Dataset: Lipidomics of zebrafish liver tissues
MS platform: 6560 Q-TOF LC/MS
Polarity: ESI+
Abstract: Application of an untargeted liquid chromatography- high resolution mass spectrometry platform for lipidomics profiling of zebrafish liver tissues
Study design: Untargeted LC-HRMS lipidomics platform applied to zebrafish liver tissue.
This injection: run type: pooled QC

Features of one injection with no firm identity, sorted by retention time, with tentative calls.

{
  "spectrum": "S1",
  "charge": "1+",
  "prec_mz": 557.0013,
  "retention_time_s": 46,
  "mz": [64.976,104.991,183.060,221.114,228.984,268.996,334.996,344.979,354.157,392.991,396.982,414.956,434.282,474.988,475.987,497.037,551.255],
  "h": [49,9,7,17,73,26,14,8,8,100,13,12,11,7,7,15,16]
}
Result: Likely inorganic or metal-containing ion. A better scan would help confirm this.

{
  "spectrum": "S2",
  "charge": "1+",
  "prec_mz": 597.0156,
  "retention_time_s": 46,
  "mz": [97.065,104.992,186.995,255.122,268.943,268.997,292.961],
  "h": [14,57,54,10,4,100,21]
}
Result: Likely salt cluster ion: C14H21O14Na8+.

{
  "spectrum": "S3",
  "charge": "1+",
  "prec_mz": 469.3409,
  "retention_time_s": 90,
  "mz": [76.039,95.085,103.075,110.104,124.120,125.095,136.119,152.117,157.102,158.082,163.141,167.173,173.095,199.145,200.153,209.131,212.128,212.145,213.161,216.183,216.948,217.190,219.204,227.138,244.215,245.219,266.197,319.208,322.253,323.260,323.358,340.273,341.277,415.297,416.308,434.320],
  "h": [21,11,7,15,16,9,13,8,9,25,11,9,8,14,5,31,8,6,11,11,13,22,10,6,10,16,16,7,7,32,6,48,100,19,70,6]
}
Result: Fragments with one fitting formula: 158.082 C7H12NO3+, 76.039 C2H6NO2+.

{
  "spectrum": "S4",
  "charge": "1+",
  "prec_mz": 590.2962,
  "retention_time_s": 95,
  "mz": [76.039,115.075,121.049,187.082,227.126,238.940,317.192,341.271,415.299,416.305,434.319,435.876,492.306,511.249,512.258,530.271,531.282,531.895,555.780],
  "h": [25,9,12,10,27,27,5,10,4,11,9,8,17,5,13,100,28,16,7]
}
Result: Precursor loses C2H4O2 to 530.271. Fragments with one fitting formula: 76.039 C2H6NO2+.

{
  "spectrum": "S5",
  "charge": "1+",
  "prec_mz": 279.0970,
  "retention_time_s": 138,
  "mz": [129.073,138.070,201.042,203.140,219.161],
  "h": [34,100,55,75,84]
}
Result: Ion formula probably C18H16OP+. A better scan would help confirm this.

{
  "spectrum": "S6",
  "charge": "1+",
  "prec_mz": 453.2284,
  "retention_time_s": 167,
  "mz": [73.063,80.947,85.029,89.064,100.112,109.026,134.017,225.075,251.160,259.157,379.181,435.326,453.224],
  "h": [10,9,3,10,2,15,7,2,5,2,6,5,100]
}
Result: Fragments with one fitting formula: 100.112 C6H14N+, 85.029 C4H5O2+.

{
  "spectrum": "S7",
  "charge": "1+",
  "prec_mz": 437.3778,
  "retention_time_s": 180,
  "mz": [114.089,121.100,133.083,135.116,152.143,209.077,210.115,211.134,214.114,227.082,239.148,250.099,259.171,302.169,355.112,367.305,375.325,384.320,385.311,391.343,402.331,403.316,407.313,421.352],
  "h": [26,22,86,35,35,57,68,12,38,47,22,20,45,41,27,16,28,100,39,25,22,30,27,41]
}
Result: Fragments with one fitting formula: 152.143 C10H18N+, 135.116 C10H15+.

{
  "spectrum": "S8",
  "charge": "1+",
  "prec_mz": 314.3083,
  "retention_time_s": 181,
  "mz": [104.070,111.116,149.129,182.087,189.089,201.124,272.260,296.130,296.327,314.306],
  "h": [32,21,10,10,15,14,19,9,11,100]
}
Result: Ion formula probably C19H40NO2+.
Candidates, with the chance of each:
- pentadecyl 2-methylprop-2-enoate, C=C(C)C(=O)OCCCCCCCCCCCCCCC as [M+NH4]+, p=0.16
- pentadecan-8-yl 4-aminobutanoate, CCCCCCCC(CCCCCCC)OC(=O)CCCN as [M+H]+, p=0.09
- pentadecan-6-yl N-propan-2-ylcarbamate, CCCCCCCCCC(CCCCC)OC(=O)NC(C)C as [M+H]+, p=0.04
- other, p=0.71
Assigned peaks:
- 314.306 = C19H40NO2+ precursor
- 272.260 = C16H34NO2+ (C3H6 lost)
- 111.116 = C8H15+
- 104.070 = C4H10NO2+

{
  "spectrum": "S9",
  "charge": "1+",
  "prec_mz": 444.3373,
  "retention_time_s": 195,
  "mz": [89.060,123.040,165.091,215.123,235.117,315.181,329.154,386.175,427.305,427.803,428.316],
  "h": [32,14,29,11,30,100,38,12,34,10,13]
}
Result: Ion formula probably C24H46NO6+. The call may need more than this one scan.
Candidates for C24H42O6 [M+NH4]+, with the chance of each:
- CC(C)(C)CC(C)(C)c1ccc(OCCOCCOCCOCCOCCO)cc1, p=0.39
- other, p=0.61
Assigned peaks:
- 427.305 = C24H43O6+ (NH3 lost)
- 315.181 = C16H27O6+
- 235.117 = C10H19O6+
- 165.091 = C10H13O2+

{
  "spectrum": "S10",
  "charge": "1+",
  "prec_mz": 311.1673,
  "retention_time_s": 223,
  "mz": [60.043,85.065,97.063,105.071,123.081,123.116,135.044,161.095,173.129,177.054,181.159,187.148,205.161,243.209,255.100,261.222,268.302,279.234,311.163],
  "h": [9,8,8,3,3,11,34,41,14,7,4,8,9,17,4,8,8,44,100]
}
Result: The ion is C20H23O3+.

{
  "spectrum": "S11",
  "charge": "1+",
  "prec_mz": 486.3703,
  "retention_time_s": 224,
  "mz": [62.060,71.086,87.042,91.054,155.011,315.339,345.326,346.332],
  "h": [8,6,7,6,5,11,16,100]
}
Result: Fragments with one fitting formula: 91.054 C7H7+, 71.086 C5H11+, 62.060 C2H8NO+.

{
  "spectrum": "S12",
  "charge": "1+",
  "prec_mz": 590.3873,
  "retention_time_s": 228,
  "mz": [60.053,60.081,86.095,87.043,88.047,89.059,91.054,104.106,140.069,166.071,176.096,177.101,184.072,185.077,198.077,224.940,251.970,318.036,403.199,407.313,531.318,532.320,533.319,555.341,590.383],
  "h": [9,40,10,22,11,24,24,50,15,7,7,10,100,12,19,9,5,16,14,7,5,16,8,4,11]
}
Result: Likely formula C30H56NO8P ([M+H]+, ion C30H57NO8P+). Likely class: Glycerophospholipids. A better scan would help confirm this.
Candidates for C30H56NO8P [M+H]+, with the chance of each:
- CCCCCc1oc(CCCCCCCCCCC(=O)OCC(O)COP(=O)([O-])OCC[N+](C)(C)C)c(C)c1C (in silico), p=0.11
- CCCCCc1oc(CCCCCCCCCCC(=O)OC(CO)COP(=O)([O-])OCC[N+](C)(C)C)c(C)c1C (in silico), p=0.07
- other, p=0.82
Assigned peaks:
- 590.383 = C30H57NO8P+ precursor
- 555.341 = C30H52O7P+ (H2O + NH3 lost)
- 407.313 = C25H43O4+
- 184.072 = C5H15NO4P+
- 166.071 = C5H12NO5+
- 104.106 = C5H14NO+
- 91.054 = C7H7+
- 60.081 = C3H10N+

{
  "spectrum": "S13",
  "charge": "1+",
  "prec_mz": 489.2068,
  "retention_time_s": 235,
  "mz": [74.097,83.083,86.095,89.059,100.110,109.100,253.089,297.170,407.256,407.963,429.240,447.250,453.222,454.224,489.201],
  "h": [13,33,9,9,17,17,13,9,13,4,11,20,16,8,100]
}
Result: Fragments with one fitting formula: 89.059 C4H9O2+, 74.097 C4H12N+.

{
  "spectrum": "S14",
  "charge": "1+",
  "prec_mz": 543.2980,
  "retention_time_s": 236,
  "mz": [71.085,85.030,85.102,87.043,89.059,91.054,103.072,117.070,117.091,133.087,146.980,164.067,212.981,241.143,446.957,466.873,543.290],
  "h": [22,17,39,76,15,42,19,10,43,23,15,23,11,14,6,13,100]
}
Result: Fragments with one fitting formula: 117.070 C9H9+, 91.054 C7H7+, 89.059 C4H9O2+, 87.043 C4H7O2+, 85.102 C6H13+, 71.085 C5H11+.

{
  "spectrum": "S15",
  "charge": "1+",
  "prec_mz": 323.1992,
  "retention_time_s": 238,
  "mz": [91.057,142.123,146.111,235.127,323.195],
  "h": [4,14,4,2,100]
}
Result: Ion formula probably C17H27N2O4+.
Assigned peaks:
- 323.195 = C17H27N2O4+ precursor
- 142.123 = C8H16NO+

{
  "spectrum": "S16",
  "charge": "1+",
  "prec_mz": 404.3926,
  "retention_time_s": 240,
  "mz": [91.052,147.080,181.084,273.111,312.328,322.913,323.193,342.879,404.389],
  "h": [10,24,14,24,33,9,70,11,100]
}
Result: Ion formula probably C27H50NO+.
